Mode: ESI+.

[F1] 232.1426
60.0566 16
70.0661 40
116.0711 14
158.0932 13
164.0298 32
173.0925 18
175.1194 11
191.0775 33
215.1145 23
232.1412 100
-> Small ions: 173.0925 C7H13N2O3+, 158.0932 C6H12N3O2+. Eluted at 0.6 min.

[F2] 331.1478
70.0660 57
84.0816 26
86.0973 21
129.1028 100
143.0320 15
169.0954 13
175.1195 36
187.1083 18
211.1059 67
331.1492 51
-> C12H24N2NaO7+; most likely C12H24N2O7 as [M+Na]+. No structure assigned. Estimated probability 0.78. Eluted at 0.6 min.
Assigned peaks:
- 70.0660 = C4H8N+
- 84.0816 = C5H10N+
- 86.0973 = C5H12N+
- 129.1028 = C6H13N2O+
- 143.0320 = C4H8NaO4+ (loss of C8H16N2O3)
- 169.0954 = C6H14N2NaO2+ (loss of C6H10O5)
- 187.1083 = C8H15N2O3+ (loss of C4H9NaO4)
- 211.1059 = C8H16N2NaO3+ (loss of C4H8O4)
- 331.1492 = C12H24N2NaO7+ precursor

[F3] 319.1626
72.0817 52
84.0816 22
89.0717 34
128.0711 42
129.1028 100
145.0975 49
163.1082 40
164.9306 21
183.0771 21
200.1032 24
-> Tentative composition C12H23N4O6+. Another ion of the same compound would help confirm this. Estimated probability 0.69. Eluted at 0.7 min.
Assigned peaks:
- 72.0817 = C4H10N+
- 84.0816 = C5H10N+
- 89.0717 = C3H9N2O+
- 128.0711 = C6H10NO2+ (loss of C6H13N3O4)
- 129.1028 = C6H13N2O+ (loss of C6H10N2O5)
- 145.0975 = C6H13N2O2+ (loss of C6H10N2O4)
- 163.1082 = C6H15N2O3+ (loss of C6H8N2O3)
- 183.0771 = C8H11N2O3+ (loss of C4H12N2O3)
- 200.1032 = C8H14N3O3+ (loss of C4H9NO3)

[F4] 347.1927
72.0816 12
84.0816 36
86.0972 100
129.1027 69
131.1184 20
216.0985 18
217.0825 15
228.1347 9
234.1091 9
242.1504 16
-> Tentatively Ile-Gln-Ser, CCC(C)C(N)C(=O)NC(CCC(N)=O)C(=O)NC(CO)C(=O)O or a related isomer (C14H26N4O6, [M+H]+). Likely class: Polypeptides. Estimated probability 0.51. Eluted at 0.7 min.
Chance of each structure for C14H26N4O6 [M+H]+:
- Ile-Gln-Ser, CCC(C)C(N)C(=O)NC(CCC(N)=O)C(=O)NC(CO)C(=O)O (20%)
- Leu-Gln-Ser, CC(C)CC(N)C(=O)NC(CCC(N)=O)C(=O)NC(CO)C(=O)O (12%)
- not listed (68%)
Assigned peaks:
- 72.0816 = C4H10N+
- 84.0816 = C5H10N+
- 86.0972 = C5H12N+
- 129.1027 = C6H13N2O+
- 131.1184 = C6H15N2O+
- 216.0985 = C8H14N3O4+ (loss of C6H13NO2)
- 217.0825 = C8H13N2O5+ (loss of C6H14N2O)
- 228.1347 = C10H18N3O3+ (loss of C4H9NO3)
- 234.1091 = C8H16N3O5+ (loss of C6H11NO)
- 242.1504 = C11H20N3O3+ (loss of C3H7NO3)

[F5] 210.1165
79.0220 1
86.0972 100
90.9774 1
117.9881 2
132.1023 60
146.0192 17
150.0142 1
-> Ranked ion formulas (unconfirmed): C8H20NO3S+ (70% of fragment height). Under C8H20NO3S+: main product ions: 132.1023 C6H14NO2+, 86.0972 C5H12N+. Eluted at 0.7 min.

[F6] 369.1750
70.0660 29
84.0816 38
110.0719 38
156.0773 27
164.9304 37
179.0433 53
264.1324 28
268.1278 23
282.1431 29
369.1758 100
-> C14H26N4NaO6+; most likely C14H26N4O6 as [M+Na]+. No structure assigned. Estimated probability 0.76. Eluted at 0.7 min.
Assigned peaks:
- 70.0660 = C4H8N+
- 84.0816 = C5H10N+
- 110.0719 = C5H8N3+
- 156.0773 = C6H10N3O2+
- 179.0433 = C6H8N2NaO3+ (loss of C8H18N2O3)
- 264.1324 = C11H19N3NaO3+ (loss of C3H7NO3)
- 268.1278 = C10H19N3NaO4+ (loss of C4H7NO2)
- 282.1431 = C11H21N3NaO4+ (loss of C3H5NO2)
- 369.1758 = C14H26N4NaO6+ precursor

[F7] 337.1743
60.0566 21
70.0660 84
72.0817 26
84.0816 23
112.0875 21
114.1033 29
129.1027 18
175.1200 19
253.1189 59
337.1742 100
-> C12H25N4O7+; most likely C12H24N4O7 as [M+H]+. No structure assigned. A better scan would help confirm this. Estimated probability 0.79. Eluted at 0.7 min.
Chance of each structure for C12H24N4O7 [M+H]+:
- N2-Fructopyranosylarginine, N=C(N)NCCCC(NCC1(O)OCC(O)C(O)C1O)C(=O)O (11%)
- NC(N)=NCCCC(NCC(=O)C(O)C(O)C(O)CO)C(=O)O (9%)
- NC(N)=NCCCC(NC(C=O)C(O)C(O)C(O)CO)C(=O)O (in silico) (5%)
- N=C(N)N(CCCC(N)C(=O)O)CC1(O)OCC(O)C(O)C1O (3%)
- not listed (72%)
Assigned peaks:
- 70.0660 = C4H8N+
- 72.0817 = C4H10N+
- 84.0816 = C5H10N+
- 112.0875 = C5H10N3+
- 114.1033 = C5H12N3+
- 129.1027 = C6H13N2O+
- 175.1200 = C6H15N4O2+ (loss of C6H10O5)
- 337.1742 = C12H25N4O7+ precursor

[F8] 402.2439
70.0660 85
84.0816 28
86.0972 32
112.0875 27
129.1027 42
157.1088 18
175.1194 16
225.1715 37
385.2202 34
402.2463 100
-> Small ions: 157.1088 C6H13N4O+, 129.1027 C6H13N2O+, 112.0875 C5H10N3+, 86.0972 C5H12N+, 84.0816 C5H10N+, 70.0660 C4H8N+. Eluted at 0.7 min.

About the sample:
Mass spectrometer: Q Exactive
Preparation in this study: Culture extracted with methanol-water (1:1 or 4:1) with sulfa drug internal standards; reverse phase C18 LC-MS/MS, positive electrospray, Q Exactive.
Extract: methanol-water 4:1
Run type: medium control
Time: 24 h
Treatment: chemical mixture added
Method: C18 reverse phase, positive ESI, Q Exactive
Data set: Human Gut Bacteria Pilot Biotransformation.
